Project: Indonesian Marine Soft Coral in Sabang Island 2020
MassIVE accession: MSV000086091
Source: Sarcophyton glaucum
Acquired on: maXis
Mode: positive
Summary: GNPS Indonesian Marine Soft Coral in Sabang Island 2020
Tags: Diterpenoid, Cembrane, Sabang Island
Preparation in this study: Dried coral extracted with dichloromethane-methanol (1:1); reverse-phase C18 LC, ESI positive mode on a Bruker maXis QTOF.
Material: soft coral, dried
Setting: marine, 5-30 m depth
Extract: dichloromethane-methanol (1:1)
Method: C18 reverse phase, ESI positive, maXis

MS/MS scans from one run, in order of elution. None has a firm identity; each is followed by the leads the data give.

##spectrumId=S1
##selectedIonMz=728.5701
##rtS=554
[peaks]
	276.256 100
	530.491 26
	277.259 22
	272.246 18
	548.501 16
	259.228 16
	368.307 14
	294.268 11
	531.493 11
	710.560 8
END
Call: Best ion formula, uncertain: C41H78NO9+. A better scan would help confirm this.

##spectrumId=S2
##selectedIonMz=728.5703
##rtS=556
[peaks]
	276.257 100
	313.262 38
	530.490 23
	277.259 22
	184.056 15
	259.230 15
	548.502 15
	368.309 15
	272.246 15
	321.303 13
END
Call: Best ion formula, uncertain: C41H78NO9+.

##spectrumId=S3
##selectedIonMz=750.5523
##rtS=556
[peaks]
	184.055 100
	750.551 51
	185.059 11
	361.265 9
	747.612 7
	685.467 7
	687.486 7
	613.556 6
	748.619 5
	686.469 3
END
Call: Best ion formula, uncertain: C41H77NNaO9+. Another ion of the same compound would help confirm this.

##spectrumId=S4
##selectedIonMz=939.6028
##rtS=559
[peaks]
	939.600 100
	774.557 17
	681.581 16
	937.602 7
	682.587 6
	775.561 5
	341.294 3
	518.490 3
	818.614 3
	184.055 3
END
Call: Not annotated.

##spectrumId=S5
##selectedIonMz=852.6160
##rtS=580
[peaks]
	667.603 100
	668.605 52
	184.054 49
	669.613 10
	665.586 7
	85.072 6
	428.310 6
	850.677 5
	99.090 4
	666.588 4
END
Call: Best ion formula, uncertain: C48H87NO9P+.

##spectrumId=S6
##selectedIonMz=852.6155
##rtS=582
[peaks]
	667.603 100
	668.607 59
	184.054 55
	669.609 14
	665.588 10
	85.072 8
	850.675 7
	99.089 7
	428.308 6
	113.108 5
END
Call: Best ion formula, uncertain: C48H87NO9P+.

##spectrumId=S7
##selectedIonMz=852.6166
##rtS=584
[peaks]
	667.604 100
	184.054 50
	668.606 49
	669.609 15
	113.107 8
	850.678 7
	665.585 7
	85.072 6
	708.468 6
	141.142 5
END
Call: Best ion formula, uncertain: C48H87NO9P+.

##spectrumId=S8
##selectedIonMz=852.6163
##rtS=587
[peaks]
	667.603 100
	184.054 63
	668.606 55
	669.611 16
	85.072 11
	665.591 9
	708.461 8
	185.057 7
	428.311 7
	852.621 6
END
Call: Best ion formula, uncertain: C48H87NO9P+.

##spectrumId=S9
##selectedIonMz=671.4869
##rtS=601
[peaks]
	355.216 100
	611.463 96 = C37H64NaO5+ (loss of C2H4O2)
	612.471 41 = C37H65NaO5+•
	671.485 39 = precursor
	356.220 25
	669.472 13
	422.300 13
	668.581 8
	610.515 8
	613.492 7
END
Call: Best ion formula, uncertain: C39H68NaO7+.

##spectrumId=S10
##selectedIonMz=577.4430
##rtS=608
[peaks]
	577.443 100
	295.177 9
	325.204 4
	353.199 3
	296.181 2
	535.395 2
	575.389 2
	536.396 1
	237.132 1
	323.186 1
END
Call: Mass differences fit C3H6 to 535.395.

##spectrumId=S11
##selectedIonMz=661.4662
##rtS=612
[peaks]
	661.466 100 = precursor
	225.060 32 = C7H13O8+
	601.443 18 = C35H62NaO6+ (loss of C2H4O2)
	658.503 14
	549.340 11 = C29H50NaO8+
	489.316 10
	659.506 8
	602.447 7
	207.048 7 = C5H12NaO7+
	377.187 5
END
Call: Best ion formula, uncertain: C37H66NaO8+.

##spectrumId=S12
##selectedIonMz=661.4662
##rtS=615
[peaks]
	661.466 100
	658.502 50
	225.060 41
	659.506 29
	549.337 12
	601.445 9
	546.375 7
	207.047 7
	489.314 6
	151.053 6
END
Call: Best ion formula, uncertain: C37H66NaO8+.

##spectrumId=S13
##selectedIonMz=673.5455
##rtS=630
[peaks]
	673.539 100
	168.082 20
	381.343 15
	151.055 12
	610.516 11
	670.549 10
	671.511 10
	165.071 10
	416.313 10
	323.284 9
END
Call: Small ions: 151.055 C12H7+.

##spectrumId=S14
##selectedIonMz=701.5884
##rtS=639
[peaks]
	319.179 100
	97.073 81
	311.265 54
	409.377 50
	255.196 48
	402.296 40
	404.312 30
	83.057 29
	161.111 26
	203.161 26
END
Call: No confident match or formula.

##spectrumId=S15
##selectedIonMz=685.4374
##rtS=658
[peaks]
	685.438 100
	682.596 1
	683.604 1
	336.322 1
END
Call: Ion formula C42H63NaO4P+; adduct and structure open. Another ion of the same compound would help confirm this.
